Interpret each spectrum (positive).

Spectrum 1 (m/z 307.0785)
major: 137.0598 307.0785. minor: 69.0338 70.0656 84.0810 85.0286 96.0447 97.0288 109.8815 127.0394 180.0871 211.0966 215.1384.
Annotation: Low-mass fragments fit 127.0394 C6H7O3+, 97.0288 C5H5O2+, 96.0447 C5H6NO+, 85.0286 C4H5O2+, 84.0810 C5H10N+, 70.0656 C4H8N+. Often a marker: 84.0810 (lysine or pipecolate immonium), 70.0656 (proline immonium); isomers are possible. Tentative formulas, best first: C11H19N2O4S2+, score 0.10. Elutes at 1.1 min.

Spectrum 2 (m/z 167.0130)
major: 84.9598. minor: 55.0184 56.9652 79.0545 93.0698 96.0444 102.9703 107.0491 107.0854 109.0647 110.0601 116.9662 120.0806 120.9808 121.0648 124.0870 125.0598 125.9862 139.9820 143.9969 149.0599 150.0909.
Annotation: Likely calcium adduct ion: CaC5H7N2O2+. Estimated probability 0.83. Elutes at 1.1 min.

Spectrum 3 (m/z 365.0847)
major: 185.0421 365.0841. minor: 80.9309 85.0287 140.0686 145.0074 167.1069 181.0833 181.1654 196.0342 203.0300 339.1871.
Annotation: [M+Na]+ of C15H18O9; a weak lead is Caffeic acid hexoside, O=C(C=Cc1ccc(O)c(O)c1)OC1OC(CO)C(O)C(O)C1O or something close to it. Estimated probability 0.54. Elutes at 1.1 min.
Candidates for C15H18O9 [M+Na]+, with the chance of each: 0.12 Caffeic acid hexoside, O=C(C=Cc1ccc(O)c(O)c1)OC1OC(CO)C(O)C(O)C1O; 0.06 Glucocaffeic acid, O=C(O)C=Cc1ccc(OC2OC(CO)C(O)C(O)C2O)c(O)c1; 0.04 Caffeic acid 3-glucoside, O=C(O)C=Cc1ccc(O)c(OC2OC(CO)C(O)C(O)C2O)c1; 0.04 O=C(O)C(=Cc1ccc(O)cc1)OC1OC(CO)C(O)C(O)C1O; 0.74 none of these

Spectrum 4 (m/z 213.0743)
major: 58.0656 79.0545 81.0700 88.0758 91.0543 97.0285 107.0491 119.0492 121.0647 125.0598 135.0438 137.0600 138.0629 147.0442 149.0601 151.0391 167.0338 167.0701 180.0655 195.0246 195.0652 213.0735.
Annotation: Losses from the precursor: H2O to 195.0652, CH2O2 to 167.0701, C2H6O to 167.0338. Low-mass fragments fit 91.0543 C7H7+, 81.0700 C6H9+, 79.0545 C6H7+, 58.0656 C3H8N+. Often a marker: 91.0543 (benzyl or tropylium); isomers are possible. Elutes at 1.2 min.

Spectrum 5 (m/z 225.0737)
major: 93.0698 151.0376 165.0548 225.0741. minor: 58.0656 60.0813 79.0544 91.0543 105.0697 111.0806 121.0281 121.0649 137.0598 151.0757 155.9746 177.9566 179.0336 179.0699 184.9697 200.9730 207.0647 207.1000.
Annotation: Losses from the precursor: H2O to 207.0647. Tentative composition C11H13O5+. A better scan would help confirm this. Estimated probability 0.85. Elutes at 1.1 min.
Candidates for C11H12O5 [M+H]+, with the chance of each: 0.11 Elenolide, CC=C(C=O)C1CC(=O)OC=C1C(=O)OC; 0.05 COC(=O)C1=C(C(=O)OC)C2CC1C1OC21; 0.03 COC(=O)C1=COC2OCC3C4OC4C1C23; 0.81 none of these

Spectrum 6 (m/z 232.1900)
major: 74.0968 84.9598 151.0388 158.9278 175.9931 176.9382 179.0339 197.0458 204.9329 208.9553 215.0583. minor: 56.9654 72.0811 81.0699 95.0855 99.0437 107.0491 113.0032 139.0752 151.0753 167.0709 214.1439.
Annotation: Tentative composition C12H26NO3+. A better scan would help confirm this. Much of the strong signal is not assigned to this ion. Elutes at 1.1 min.

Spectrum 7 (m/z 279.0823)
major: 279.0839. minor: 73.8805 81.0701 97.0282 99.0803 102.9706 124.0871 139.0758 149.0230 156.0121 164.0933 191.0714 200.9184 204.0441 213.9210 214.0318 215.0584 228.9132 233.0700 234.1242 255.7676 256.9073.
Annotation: Low-mass fragments fit 81.0701 C6H9+. Elutes at 1.1 min.

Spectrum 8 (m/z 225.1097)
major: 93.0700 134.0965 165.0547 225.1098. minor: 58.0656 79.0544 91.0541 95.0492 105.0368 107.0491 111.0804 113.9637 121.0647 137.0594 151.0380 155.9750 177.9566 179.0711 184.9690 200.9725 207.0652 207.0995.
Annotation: Losses from the precursor: H2O to 207.0995. Tentative composition C10H18NaO4+. A better scan would help confirm this. Elutes at 1.2 min.

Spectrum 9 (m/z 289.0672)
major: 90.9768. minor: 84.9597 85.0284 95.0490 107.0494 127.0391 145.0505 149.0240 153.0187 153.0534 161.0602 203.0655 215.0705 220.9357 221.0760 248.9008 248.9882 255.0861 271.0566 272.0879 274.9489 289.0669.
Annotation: Tentative composition C13H14NaO6+. This ion alone may not settle the call. Much of the strong signal is not assigned to this ion. Elutes at 1.2 min.

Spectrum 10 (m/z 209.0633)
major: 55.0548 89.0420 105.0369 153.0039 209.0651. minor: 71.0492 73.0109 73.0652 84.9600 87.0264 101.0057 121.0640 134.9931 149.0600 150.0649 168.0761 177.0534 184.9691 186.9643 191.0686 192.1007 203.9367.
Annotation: Possibly a dimer of the ion at 105.0369. Low-mass fragments fit 55.0548 C4H7+. Elutes at 1.1 min.

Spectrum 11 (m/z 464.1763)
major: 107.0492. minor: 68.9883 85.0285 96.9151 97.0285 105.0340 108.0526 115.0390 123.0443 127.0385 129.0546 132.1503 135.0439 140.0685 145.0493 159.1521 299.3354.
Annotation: Tentative composition C19H30NO12+. Estimated probability 0.51. Elutes at 1.1 min.

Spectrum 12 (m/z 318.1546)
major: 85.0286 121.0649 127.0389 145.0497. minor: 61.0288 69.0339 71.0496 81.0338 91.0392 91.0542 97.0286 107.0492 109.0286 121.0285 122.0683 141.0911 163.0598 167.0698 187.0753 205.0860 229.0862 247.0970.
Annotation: [M+NH4]+ of C14H20O7; a weak lead is Salidroside, OCC1OC(OCCc2ccc(O)cc2)C(O)C(O)C1O or something close to it. Likely class: Organooxygen compounds. Estimated probability 0.68. Elutes at 1.1 min.
Candidates for C14H20O7 [M+NH4]+, with the chance of each: 0.68 Salidroside, OCC1OC(OCCc2ccc(O)cc2)C(O)C(O)C1O; 0.09 OCCc1ccc(OC2OC(CO)C(O)C(O)C2O)cc1; 0.23 none of these

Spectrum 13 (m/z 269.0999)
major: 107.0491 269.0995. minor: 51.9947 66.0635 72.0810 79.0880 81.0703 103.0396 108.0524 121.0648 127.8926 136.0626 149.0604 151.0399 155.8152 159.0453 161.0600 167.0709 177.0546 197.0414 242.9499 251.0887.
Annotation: Losses from the precursor: H2O to 251.0887. Low-mass fragments fit 103.0396 C4H7O3+, 81.0703 C6H9+, 72.0810 C4H10N+. Elutes at 1.2 min.

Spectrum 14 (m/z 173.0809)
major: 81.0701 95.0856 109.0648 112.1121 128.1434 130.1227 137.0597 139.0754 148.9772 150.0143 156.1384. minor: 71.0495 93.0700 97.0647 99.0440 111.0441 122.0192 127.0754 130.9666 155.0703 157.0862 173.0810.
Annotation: Losses from the precursor: H2O to 155.0703, 2 H2O to 137.0597, CH2O2 to 127.0754, CH2O2 + H2O to 109.0648. C8H13O4+; most likely C8H12O4 as [M+H]+. No structure assigned. Much of the strong signal is not assigned to this ion. Elutes at 1.1 min.

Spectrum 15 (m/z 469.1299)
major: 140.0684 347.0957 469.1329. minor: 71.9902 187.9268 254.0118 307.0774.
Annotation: Losses from the precursor: C6H10O5 to 307.0774. Tentative composition C19H26NaO12+. This ion alone may not settle the call. Elutes at 1.1 min.

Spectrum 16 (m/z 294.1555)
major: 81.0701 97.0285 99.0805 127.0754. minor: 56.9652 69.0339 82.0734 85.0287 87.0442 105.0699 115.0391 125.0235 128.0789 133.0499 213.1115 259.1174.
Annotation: Tentative composition C12H24NO7+. The call may need more than this one scan. Estimated probability 0.60. Elutes at 1.1 min.
Candidates for C12H20O7 [M+NH4]+, with the chance of each: 0.47 Triethyl citrate, CCOC(=O)CC(O)(CC(=O)OCC)C(=O)OCC; 0.53 none of these

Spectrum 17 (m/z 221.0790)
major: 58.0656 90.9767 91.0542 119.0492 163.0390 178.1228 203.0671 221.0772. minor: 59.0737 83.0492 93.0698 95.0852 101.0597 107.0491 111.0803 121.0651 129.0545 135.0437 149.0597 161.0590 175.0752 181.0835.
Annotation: Losses from the precursor: C2H4O2 to 161.0590. Tentative composition C10H14NaO4+. The call may need more than this one scan. Elutes at 1.2 min.

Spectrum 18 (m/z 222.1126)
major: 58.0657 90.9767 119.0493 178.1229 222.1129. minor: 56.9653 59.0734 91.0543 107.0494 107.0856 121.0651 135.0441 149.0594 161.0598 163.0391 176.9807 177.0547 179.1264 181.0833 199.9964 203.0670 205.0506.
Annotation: Losses from the precursor: CO2 to 178.1229, C2H7N to 177.0547, C3H9N to 163.0391. Tentative composition C12H16NO3+. Estimated probability 0.74. Elutes at 1.1 min.

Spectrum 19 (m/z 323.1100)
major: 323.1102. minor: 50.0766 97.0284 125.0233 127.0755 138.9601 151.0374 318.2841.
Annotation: [M+Na]+ of C14H20O7; a weak lead is Salidroside, OCC1OC(OCCc2ccc(O)cc2)C(O)C(O)C1O or something close to it. This ion alone may not settle the call. Estimated probability 0.64. Elutes at 1.1 min.

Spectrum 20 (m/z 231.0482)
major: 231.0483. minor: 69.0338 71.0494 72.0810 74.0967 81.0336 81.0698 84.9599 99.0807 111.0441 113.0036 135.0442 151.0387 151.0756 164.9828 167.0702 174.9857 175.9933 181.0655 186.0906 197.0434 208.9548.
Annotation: Losses from the precursor: C4H8 to 174.9857. Tentative composition C9H11O7+. The call may need more than this one scan. Elutes at 1.2 min.

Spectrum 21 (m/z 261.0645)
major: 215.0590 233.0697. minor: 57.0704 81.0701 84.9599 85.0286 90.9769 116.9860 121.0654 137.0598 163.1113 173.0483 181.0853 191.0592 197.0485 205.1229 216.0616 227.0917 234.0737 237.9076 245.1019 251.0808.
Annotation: Reads as metal adduct ion. Estimated probability 0.52. Elutes at 1.1 min.

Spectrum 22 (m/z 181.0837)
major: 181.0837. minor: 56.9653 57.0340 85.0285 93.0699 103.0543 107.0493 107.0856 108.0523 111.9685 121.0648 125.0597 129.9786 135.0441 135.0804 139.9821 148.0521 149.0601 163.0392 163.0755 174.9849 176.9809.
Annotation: Tentative composition C8H14NaO3+. Elutes at 1.1 min.

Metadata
Sample origin: Mus musculus
Mass spectrometer: Q Exactive
Study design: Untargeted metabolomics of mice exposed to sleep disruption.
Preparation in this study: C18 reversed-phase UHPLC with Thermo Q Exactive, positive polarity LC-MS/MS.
Strain: C57BL/6N
Method: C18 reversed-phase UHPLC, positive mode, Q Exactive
Treatment: sleep disruption (group not specified)
Study: ONR MouseStudy
Accession: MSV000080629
